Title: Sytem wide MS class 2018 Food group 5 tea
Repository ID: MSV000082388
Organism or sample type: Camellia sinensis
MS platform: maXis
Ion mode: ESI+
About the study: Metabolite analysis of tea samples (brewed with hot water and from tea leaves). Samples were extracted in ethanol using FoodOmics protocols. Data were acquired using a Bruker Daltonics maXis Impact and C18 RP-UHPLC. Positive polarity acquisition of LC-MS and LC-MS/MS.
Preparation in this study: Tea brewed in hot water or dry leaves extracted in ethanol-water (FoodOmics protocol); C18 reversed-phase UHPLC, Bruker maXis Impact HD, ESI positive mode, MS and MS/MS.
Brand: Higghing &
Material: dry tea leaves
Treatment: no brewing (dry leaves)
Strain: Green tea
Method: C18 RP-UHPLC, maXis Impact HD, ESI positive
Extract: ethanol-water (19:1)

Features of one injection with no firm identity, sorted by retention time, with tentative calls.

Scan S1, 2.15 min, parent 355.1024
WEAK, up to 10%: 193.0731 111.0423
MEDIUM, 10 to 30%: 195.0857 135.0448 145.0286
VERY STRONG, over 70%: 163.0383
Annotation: Likely Chlorogenic Acid, O=C(C=Cc1ccc(O)c(O)c1)OC1CC(O)(C(=O)O)CC(O)C1O (C16H18O9, [M+H]+). Likely class: Cinnamic acids and derivatives. Estimated probability 0.71.
Peak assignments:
  m/z 163.0383 C9H7O3+ caffeoyl acylium
  m/z 145.0286 C9H5O2+
Structure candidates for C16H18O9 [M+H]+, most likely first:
  Chlorogenic Acid, O=C(C=Cc1ccc(O)c(O)c1)OC1CC(O)(C(=O)O)CC(O)C1O: 71%
  Cryptochlorogenic acid, O=C(C=Cc1ccc(O)c(O)c1)OC1C(O)CC(O)(C(=O)O)CC1O: 4%
  none of these: 25%

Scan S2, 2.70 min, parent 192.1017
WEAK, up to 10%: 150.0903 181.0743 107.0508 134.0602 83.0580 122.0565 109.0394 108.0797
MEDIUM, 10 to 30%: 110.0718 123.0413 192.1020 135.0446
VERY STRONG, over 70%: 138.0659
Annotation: Tentative composition C11H14NO2+. This spectrum alone may not be enough to confirm it. Some main peaks are unassigned, so the spectrum may be mixed.

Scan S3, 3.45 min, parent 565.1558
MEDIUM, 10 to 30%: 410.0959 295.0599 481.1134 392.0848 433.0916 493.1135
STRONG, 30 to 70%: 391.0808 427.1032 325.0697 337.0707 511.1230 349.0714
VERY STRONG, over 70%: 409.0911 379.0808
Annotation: The ion is C26H29O14+.

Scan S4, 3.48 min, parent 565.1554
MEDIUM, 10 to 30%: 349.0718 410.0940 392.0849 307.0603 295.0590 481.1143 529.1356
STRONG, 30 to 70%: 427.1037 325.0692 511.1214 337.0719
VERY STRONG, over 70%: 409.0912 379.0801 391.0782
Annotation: The ion is C26H29O14+. A better scan would help confirm this.

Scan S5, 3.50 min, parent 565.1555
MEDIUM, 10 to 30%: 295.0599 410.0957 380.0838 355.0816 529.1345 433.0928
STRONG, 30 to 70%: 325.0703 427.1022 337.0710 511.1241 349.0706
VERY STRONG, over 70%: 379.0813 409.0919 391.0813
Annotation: The ion is C26H29O14+. Estimated probability 1.00.
Peak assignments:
  m/z 529.1345 C26H25O12+ (loss of 2 H2O)
  m/z 511.1241 C26H23O11+ (loss of 3 H2O)
  m/z 433.0928 C24H17O8+
  m/z 427.1022 C22H19O9+
  m/z 355.0816 C19H15O7+
  m/z 337.0710 C19H13O6+
  m/z 325.0703 C18H13O6+
  m/z 295.0599 C17H11O5+

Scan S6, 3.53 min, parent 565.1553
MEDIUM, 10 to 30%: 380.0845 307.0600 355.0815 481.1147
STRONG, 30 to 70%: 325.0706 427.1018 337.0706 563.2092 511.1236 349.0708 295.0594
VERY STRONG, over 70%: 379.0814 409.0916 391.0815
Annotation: The ion is C26H29O14+.

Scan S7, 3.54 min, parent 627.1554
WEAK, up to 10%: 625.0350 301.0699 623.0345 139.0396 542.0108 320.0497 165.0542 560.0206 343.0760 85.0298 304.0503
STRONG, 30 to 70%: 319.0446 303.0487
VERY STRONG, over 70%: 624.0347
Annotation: The ion is C27H31O17+. Some main peaks are unassigned, so the spectrum may be mixed.

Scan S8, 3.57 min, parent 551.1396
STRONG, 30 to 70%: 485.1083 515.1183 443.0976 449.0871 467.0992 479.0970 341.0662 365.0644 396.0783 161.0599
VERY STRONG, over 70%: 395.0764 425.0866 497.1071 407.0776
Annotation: Likely formula C25H26O14 ([M+H]+, ion C25H27O14+). Estimated probability 0.96.
Peak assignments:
  m/z 515.1183 C25H23O12+ (loss of 2 H2O)
  m/z 497.1071 C25H21O11+ (loss of 3 H2O)
  m/z 485.1083 C24H21O11+ (loss of CH6O3)
  m/z 479.0970 C25H19O10+ (loss of H8O4)
  m/z 449.0871 C24H17O9+
  m/z 443.0976 C22H19O10+
  m/z 425.0866 C22H17O9+
  m/z 341.0662 C18H13O7+
  m/z 161.0599 C10H9O2+
Structure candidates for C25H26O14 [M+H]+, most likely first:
  6,8-Di-C-arabionopyranosylluteolin, O=c1cc(-c2ccc(O)c(O)c2)oc2c(C3OCC(O)C(O)C3O)c(O)c(C3OCC(O)C(O)C3O)c(O)c12: 20%
  none of these: 80%

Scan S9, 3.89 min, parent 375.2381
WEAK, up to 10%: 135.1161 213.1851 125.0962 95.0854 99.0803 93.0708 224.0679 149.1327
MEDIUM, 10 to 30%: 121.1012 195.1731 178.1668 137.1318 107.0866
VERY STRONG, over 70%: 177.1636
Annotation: [M+H]+ of C19H34O7; a weak lead is Tsangane L 3-glucoside, CC1=C(CCC(C)O)C(C)(C)CC(OC2OC(CO)C(O)C(O)C2O)C1 or something close to it. Likely class: Prenol lipids. Estimated probability 0.65.
Peak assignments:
  m/z 213.1851 C13H25O2+
  m/z 195.1731 C13H23O+
  m/z 177.1636 C13H21+
  m/z 149.1327 C11H17+
  m/z 137.1318 C10H17+
  m/z 135.1161 C10H15+
  m/z 125.0962 C8H13O+
  m/z 121.1012 C9H13+
  m/z 99.0803 C6H11O+
  m/z 95.0854 C7H11+
Structure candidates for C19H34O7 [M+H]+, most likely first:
  Tsangane L 3-glucoside, CC1=C(CCC(C)O)C(C)(C)CC(OC2OC(CO)C(O)C(O)C2O)C1: 34%
  CC1=C(CCC(C)OC2OC(CO)C(O)C(O)C2O)C(C)(C)CC(O)C1: 12%
  none of these: 54%

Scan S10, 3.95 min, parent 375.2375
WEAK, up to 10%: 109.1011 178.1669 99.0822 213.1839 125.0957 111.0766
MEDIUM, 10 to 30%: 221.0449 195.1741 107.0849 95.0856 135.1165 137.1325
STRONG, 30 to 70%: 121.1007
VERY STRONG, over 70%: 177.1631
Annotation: [M+H]+ of C19H34O7; a weak lead is Tsangane L 3-glucoside, CC1=C(CCC(C)O)C(C)(C)CC(OC2OC(CO)C(O)C(O)C2O)C1 or something close to it. Likely class: Prenol lipids. Estimated probability 0.64.
Peak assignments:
  m/z 213.1839 C13H25O2+
  m/z 195.1741 C13H23O+
  m/z 177.1631 C13H21+
  m/z 137.1325 C10H17+
  m/z 135.1165 C10H15+
  m/z 125.0957 C8H13O+
  m/z 121.1007 C9H13+
  m/z 109.1011 C8H13+
  m/z 107.0849 C8H11+
  m/z 95.0856 C7H11+
Structure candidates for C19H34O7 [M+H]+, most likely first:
  Tsangane L 3-glucoside, CC1=C(CCC(C)O)C(C)(C)CC(OC2OC(CO)C(O)C(O)C2O)C1: 33%
  CC1=C(CCC(C)OC2OC(CO)C(O)C(O)C2O)C(C)(C)CC(O)C1: 12%
  none of these: 55%

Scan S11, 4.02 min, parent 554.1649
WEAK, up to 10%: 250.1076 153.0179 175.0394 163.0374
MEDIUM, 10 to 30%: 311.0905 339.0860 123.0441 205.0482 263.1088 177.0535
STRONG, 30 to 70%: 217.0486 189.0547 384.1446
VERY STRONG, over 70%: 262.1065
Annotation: Tentatively Purines I-IV gallate, CCN1C(=O)CCC1c1c(O)cc(O)c2c1OC(c1ccc(O)c(O)c1)C(OC(=O)c1cc(O)c(O)c(O)c1)C2 (C28H27NO11, [M+H]+). Likely class: Flavonoids. Estimated probability 0.68.
Peak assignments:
  m/z 384.1446 C21H22NO6+
  m/z 339.0860 C19H15O6+
  m/z 311.0905 C18H15O5+
  m/z 262.1065 C14H16NO4+
  m/z 250.1076 C13H16NO4+
  m/z 217.0486 C12H9O4+
  m/z 205.0482 C11H9O4+
  m/z 189.0547 C11H9O3+
  m/z 177.0535 C10H9O3+
  m/z 175.0394 C10H7O3+
  m/z 153.0179 C7H5O4+
  m/z 123.0441 C7H7O2+
Structure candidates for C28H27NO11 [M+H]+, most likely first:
  Purines I-IV gallate, CCN1C(=O)CCC1c1c(O)cc(O)c2c1OC(c1ccc(O)c(O)c1)C(OC(=O)c1cc(O)c(O)c(O)c1)C2: 68%
  none of these: 32%

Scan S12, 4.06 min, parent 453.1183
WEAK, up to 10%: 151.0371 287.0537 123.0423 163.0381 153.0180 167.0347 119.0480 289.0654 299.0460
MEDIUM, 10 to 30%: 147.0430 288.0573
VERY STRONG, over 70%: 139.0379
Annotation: [M+H]+ of C24H20O9; a weak lead is Epigallocatechin 3-O-p-coumarate, O=C(C=Cc1ccc(O)cc1)OC1Cc2c(O)cc(O)cc2OC1c1cc(O)c(O)c(O)c1 or something close to it. Likely class: Flavonoids. Estimated probability 0.52.
Peak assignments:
  m/z 287.0537 C15H11O6+
  m/z 163.0381 C9H7O3+
  m/z 153.0180 C7H5O4+
  m/z 147.0430 C9H7O2+
  m/z 139.0379 C7H7O3+
  m/z 119.0480 C8H7O+
Structure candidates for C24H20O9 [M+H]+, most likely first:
  Epigallocatechin 3-O-p-coumarate, O=C(C=Cc1ccc(O)cc1)OC1Cc2c(O)cc(O)cc2OC1c1cc(O)c(O)c(O)c1: 38%
  none of these: 62%

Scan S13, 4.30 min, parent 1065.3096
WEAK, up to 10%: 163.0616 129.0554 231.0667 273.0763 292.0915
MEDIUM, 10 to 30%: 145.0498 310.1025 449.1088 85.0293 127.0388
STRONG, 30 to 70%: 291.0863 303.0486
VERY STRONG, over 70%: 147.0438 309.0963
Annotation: [M+H]+ of C48H56O27; a weak lead is CC1OC(Oc2cc(O)c3c(=O)c(OC4OC(COC5OC(C)C(OC(=O)C=Cc6ccc(O)cc6)C(OC6OC(CO)C(O)C(O)C6O)C5O)C(O)C(O)C4O)c(-c4ccc(O)c(O)c4)oc3c2)C(O)C(O)C1O or something close to it. Likely class: Flavonoids. Estimated probability 0.53.
Peak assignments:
  m/z 449.1088 C21H21O11+
  m/z 309.0963 C15H17O7+
  m/z 303.0486 C15H11O7+
  m/z 291.0863 C15H15O6+
  m/z 273.0763 C15H13O5+
  m/z 147.0438 C9H7O2+
  m/z 145.0498 C6H9O4+
  m/z 127.0388 C6H7O3+

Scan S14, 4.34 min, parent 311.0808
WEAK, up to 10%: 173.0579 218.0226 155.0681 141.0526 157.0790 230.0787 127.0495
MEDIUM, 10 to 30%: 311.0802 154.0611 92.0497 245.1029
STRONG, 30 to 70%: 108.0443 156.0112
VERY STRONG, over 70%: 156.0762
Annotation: Likely Sulfadimethoxine, COc1cc(NS(=O)(=O)c2ccc(N)cc2)nc(OC)n1 (C12H14N4O4S, [M+H]+). Likely class: Benzene and substituted derivatives. Estimated probability 0.79.
Peak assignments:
  m/z 311.0802 precursor
  m/z 245.1029 C12H13N4O2+ (loss of H2O2S)
  m/z 218.0226 C6H8N3O4S+ (*S(=O)(=O)Nc1cc(OC)nc(OC)n1)
  m/z 156.0762 C6H10N3O2+ (*Nc1cc(OC)nc(OC)n1)
  m/z 156.0112 C6H6NO2S+ (*S(=O)(=O)c1ccc(N)cc1)
  m/z 154.0611 C6H8N3O2+ (*Nc1cc(OC)nc(OC)n1)
  m/z 108.0443 C6H6NO+
  m/z 92.0497 C6H6N+ (*c1ccc(N)cc1)
Structure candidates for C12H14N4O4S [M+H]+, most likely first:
  Sulfadimethoxine, COc1cc(NS(=O)(=O)c2ccc(N)cc2)nc(OC)n1: 79%
  sulphamoprine, COc1cc(OC)nc(NS(=O)(=O)c2ccc(N)cc2)n1: 9%
  Sulfadoxine, COc1ncnc(NS(=O)(=O)c2ccc(N)cc2)c1OC: 5%
  none of these: 7%

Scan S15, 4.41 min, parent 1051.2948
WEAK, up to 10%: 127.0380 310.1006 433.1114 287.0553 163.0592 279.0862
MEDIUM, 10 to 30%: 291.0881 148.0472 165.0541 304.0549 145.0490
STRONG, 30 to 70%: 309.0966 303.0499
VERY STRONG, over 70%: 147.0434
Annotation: Likely formula C47H54O27 ([M+H]+, ion C47H55O27+). Likely class: Flavonoids. Estimated probability 0.96.
Peak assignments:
  m/z 433.1114 C21H21O10+
  m/z 309.0966 C15H17O7+
  m/z 303.0499 C15H11O7+
  m/z 287.0553 C15H11O6+
  m/z 165.0541 C9H9O3+
  m/z 163.0592 C6H11O5+
  m/z 147.0434 C9H7O2+
  m/z 145.0490 C6H9O4+
  m/z 127.0380 C6H7O3+
Structure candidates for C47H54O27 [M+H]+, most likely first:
  Camelliquercetiside A, CC1OC(OCC2OC(Oc3c(-c4ccc(O)c(O)c4)oc4cc(O)cc(O)c4c3=O)C(OC(=O)C=Cc3ccc(O)cc3)C(OC3OCC(O)C(O)C3O)C2O)C(O)C(OC2OC(CO)C(O)C(O)C2O)C1O: 11%
  none of these: 89%

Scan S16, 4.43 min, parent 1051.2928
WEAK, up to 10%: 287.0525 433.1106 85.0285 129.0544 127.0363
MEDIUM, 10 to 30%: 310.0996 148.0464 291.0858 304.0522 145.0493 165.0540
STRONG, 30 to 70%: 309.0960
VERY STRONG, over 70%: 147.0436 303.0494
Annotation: Likely formula C47H54O27 ([M+H]+, ion C47H55O27+). Estimated probability 0.96.
Peak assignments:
  m/z 433.1106 C21H21O10+
  m/z 309.0960 C15H17O7+
  m/z 303.0494 C15H11O7+
  m/z 291.0858 C15H15O6+
  m/z 165.0540 C9H9O3+
  m/z 147.0436 C9H7O2+
  m/z 145.0493 C6H9O4+
  m/z 129.0544 C6H9O3+
  m/z 85.0285 C4H5O2+
Structure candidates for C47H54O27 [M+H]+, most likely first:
  Camelliquercetiside A, CC1OC(OCC2OC(Oc3c(-c4ccc(O)c(O)c4)oc4cc(O)cc(O)c4c3=O)C(OC(=O)C=Cc3ccc(O)cc3)C(OC3OCC(O)C(O)C3O)C2O)C(O)C(OC2OC(CO)C(O)C(O)C2O)C1O: 11%
  none of these: 89%

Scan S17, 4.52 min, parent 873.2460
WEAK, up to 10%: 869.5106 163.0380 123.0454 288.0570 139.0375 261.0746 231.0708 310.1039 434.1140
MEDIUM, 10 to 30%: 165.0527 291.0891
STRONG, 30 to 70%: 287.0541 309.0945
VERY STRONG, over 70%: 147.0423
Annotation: The ion is C41H45O21+. Some main peaks are unassigned, so the spectrum may be mixed.

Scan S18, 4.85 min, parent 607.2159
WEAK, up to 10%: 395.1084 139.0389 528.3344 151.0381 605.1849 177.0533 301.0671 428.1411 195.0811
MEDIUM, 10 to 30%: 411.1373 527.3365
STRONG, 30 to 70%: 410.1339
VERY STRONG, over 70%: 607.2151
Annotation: Likely formula C31H36O11 ([M+Na]+, ion C31H36NaO11+). Estimated probability 0.91.
Peak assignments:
  m/z 607.2151 precursor
  m/z 395.1084 C20H20NaO7+
  m/z 301.0671 C14H14NaO6+
  m/z 195.0811 C14H11O+
  m/z 177.0533 C10H9O3+
  m/z 151.0381 C8H7O3+
  m/z 139.0389 C7H7O3+
Structure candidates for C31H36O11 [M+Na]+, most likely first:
  buddlenol B, COc1cc(C(O)C(CO)Oc2c(OC)cc(C3Oc4c(OC)cc(C=CCO)cc4C3CO)cc2OC)ccc1O: 25%
  Hedyotol C, COc1cc(C(O)C(CO)Oc2c(OC)cc(C3OCC4C(c5ccc(O)c(OC)c5)OCC34)cc2OC)ccc1O: 23%
  none of these: 52%

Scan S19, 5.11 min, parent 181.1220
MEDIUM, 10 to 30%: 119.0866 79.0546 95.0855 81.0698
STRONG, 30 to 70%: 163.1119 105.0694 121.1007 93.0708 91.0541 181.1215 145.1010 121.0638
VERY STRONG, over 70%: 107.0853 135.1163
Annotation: Likely Dihydroactinidiolide, CC1(C)CCCC2(C)OC(=O)C=C12 (C11H16O2, [M+H]+). Likely class: Benzofurans. Estimated probability 0.80.
Peak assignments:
  m/z 181.1215 precursor
  m/z 163.1119 C11H15O+ (loss of H2O)
  m/z 145.1010 C11H13+ (loss of 2 H2O)
  m/z 135.1163 C10H15+ (loss of CH2O2)
  m/z 121.1007 C9H13+ (loss of C2H4O2)
  m/z 121.0638 C8H9O+ (loss of C3H8O)
  m/z 107.0853 C8H11+ (loss of C3H6O2)
  m/z 105.0694 C8H9+ (loss of C3H8O2)
  m/z 95.0855 C7H11+ (loss of C4H6O2)
  m/z 91.0541 C7H7+ (loss of C4H10O2)
  m/z 81.0698 C6H9+
  m/z 79.0546 C6H7+
Structure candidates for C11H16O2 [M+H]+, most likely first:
  Dihydroactinidiolide, CC1(C)CCCC2(C)OC(=O)C=C12: 80%
  none of these: 20%

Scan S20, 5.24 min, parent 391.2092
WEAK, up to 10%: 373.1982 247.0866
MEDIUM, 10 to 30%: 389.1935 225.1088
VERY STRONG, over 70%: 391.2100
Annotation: Likely formula C20H32O6 ([M+Na]+, ion C20H32NaO6+).

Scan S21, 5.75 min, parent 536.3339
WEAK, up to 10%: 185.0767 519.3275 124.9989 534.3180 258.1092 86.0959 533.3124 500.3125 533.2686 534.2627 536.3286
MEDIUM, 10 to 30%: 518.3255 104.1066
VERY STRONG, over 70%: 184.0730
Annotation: Likely formula C26H50NO8P ([M+H]+, ion C26H51NO8P+). Likely class: Glycerophospholipids. Estimated probability 0.79.
Peak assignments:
  m/z 536.3286 precursor
  m/z 518.3255 C26H49NO7P+ (loss of H2O)
  m/z 184.0730 C5H15NO4P+
  m/z 124.9989 C2H6O4P+
  m/z 104.1066 C5H14NO+

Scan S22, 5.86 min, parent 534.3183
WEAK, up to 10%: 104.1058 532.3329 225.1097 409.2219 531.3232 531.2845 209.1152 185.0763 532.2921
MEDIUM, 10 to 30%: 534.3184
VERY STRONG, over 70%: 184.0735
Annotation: Tentatively the lipid PC 18:2 (C26H48NO8P, [M+H]+). Estimated probability 0.59.
Peak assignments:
  m/z 534.3184 precursor
  m/z 184.0735 C5H15NO4P+
  m/z 104.1058 C5H14NO+

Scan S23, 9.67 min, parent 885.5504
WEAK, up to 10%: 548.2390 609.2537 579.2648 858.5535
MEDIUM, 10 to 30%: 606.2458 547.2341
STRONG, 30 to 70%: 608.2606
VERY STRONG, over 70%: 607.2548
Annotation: Likely formula C55H72N4O6 ([M+H]+, ion C55H73N4O6+). Likely class: Tetrapyrroles and derivatives. Estimated probability 0.90.
Peak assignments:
  m/z 607.2548 C35H35N4O6+
  m/z 606.2458 C35H34N4O6+•
  m/z 547.2341 C33H31N4O4+
Structure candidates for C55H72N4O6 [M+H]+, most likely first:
  C=CC1=C(C)C2=NC1=CC1=NC(=C(CC)C1=CO)C=c1[nH]c3c(c1C)C(=O)C(C(=O)OC)C=3C1=NC(=C2)C(C)C1CCC(=O)OCC=C(C)CCCC(C)CCCC(C)CCCC(C)C: 30%
  C=CC1=C(C)C2=NC1=CC1=NC(=CC3=NC4=C(C5=NC(=C2)C(C)C5CCC(=O)OCC=C(C)CCCC(C)CCCC(C)CCCC(C)C)C(O)(C(=O)OC)C(=O)C4=C3C)C(CC)=C1C: 7%
  C=CC1=C2C=C3N=C(C=c4[nH]c5c(c4C)C(=O)C(C(=O)OC)C=5C4=NC(=CC(=N2)C1=CO)C(C)C4CCC(=O)OCC=C(C)CCCC(C)CCCC(C)CCCC(C)C)C(CC)=C3C: 4%
  none of these: 59%

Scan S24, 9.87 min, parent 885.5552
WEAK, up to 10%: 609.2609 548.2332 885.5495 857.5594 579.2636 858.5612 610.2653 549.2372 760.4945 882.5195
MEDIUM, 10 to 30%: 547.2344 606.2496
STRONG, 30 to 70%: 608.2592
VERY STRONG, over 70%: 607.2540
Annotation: Likely formula C55H72N4O6 ([M+H]+, ion C55H73N4O6+). Likely class: Tetrapyrroles and derivatives. Estimated probability 0.89.
Peak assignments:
  m/z 885.5495 precursor
  m/z 857.5594 C54H73N4O5+ (loss of CO)
  m/z 607.2540 C35H35N4O6+
  m/z 547.2344 C33H31N4O4+
Structure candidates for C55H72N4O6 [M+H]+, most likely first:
  C=CC1=C(C)C2=NC1=CC1=NC(=C(CC)C1=CO)C=c1[nH]c3c(c1C)C(=O)C(C(=O)OC)C=3C1=NC(=C2)C(C)C1CCC(=O)OCC=C(C)CCCC(C)CCCC(C)CCCC(C)C: 30%
  C=CC1=C(C)C2=NC1=CC1=NC(=CC3=NC4=C(C5=NC(=C2)C(C)C5CCC(=O)OCC=C(C)CCCC(C)CCCC(C)CCCC(C)C)C(O)(C(=O)OC)C(=O)C4=C3C)C(CC)=C1C: 7%
  C=CC1=C2C=C3N=C(C=c4[nH]c5c(c4C)C(=O)C(C(=O)OC)C=5C4=NC(=CC(=N2)C1=CO)C(C)C4CCC(=O)OCC=C(C)CCCC(C)CCCC(C)CCCC(C)C)C(CC)=C3C: 4%
  none of these: 59%

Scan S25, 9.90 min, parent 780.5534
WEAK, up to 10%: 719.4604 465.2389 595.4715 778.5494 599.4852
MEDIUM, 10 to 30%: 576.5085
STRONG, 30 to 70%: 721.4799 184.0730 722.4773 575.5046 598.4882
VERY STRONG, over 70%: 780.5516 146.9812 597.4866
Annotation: Tentatively the lipid PC 34:2 (C42H80NO8P, [M+Na]+). Estimated probability 0.60.
Peak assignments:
  m/z 721.4799 C39H71NaO8P+ (loss of C3H9N)
  m/z 465.2389 C23H39NaO6P+
  m/z 146.9812 C2H5NaO4P+

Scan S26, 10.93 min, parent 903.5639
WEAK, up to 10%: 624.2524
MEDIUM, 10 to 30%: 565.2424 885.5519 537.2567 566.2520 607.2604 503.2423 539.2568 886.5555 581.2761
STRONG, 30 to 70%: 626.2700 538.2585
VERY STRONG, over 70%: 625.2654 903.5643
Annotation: Tentative composition C55H75N4O7+. This spectrum alone may not be enough to confirm it. Estimated probability 0.63.
Peak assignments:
  m/z 903.5643 precursor
  m/z 886.5555 C55H74N4O6+•
  m/z 885.5519 C55H73N4O6+ (loss of H2O)
  m/z 625.2654 C35H37N4O7+
  m/z 581.2761 C34H37N4O5+
  m/z 566.2520 C35H36NO6+
  m/z 565.2424 C33H33N4O5+
  m/z 539.2568 C38H35O3+
  m/z 538.2585 C34H36NO5+
  m/z 537.2567 C30H37N2O7+
Structure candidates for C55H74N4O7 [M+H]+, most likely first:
  C=Cc1c(C)c2cc3nc(c4c5nc(cc6[nH]c(cc1[nH]2)c(C)c6CC)C(C)=C5C(=O)OC4(O)C(=O)OC)C(CCC(=O)OCC=C(C)CCCC(C)CCCC(C)CCCC(C)C)C3C: 10%
  none of these: 90%

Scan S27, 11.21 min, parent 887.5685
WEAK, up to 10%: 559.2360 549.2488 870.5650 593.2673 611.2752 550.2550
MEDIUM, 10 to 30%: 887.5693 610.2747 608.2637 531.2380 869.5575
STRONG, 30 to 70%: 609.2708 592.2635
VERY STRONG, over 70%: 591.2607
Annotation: Tentative composition C55H75N4O6+. This spectrum alone may not be enough to confirm it. Estimated probability 0.65.
Peak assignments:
  m/z 887.5693 precursor
  m/z 869.5575 C55H73N4O5+ (loss of H2O)
  m/z 609.2708 C35H37N4O6+
  m/z 608.2637 C35H36N4O6+•
  m/z 591.2607 C35H35N4O5+
  m/z 549.2488 C33H33N4O4+
  m/z 531.2380 C33H31N4O3+
Structure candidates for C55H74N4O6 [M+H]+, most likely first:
  Bacteriochlorophyll B, CC=C1c2cc3[nH]c4c(c3C)C(=O)C(C(=O)OC)c4c3nc(cc4[nH]c(cc(n2)C1C)c(C(C)=O)c4C)C(C)C3CCC(=O)OCC=C(C)CCCC(C)CCCC(C)CCCC(C)C: 10%
  C=Cc1c2[nH]c(c1C)C=C1NC(=C3c4[nH]c(c(C)c4C(=O)C3C(=O)OC)C=c3[nH]c(c(C=O)c3CC)=C2)C(CCC(=O)OCC=C(C)CCCC(C)CCCC(C)CCCC(C)C)C1C: 3%
  none of these: 87%

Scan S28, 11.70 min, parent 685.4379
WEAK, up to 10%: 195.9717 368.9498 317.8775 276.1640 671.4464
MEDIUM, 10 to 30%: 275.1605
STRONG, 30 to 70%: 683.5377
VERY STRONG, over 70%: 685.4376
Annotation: Tentative composition C42H63NaO4P+. Another ion of the same compound would help confirm this.

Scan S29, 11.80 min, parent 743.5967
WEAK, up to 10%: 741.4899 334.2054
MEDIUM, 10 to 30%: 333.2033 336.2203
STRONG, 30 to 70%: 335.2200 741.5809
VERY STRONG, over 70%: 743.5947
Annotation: Tentative composition C48H80NaO4+. Estimated probability 0.53.
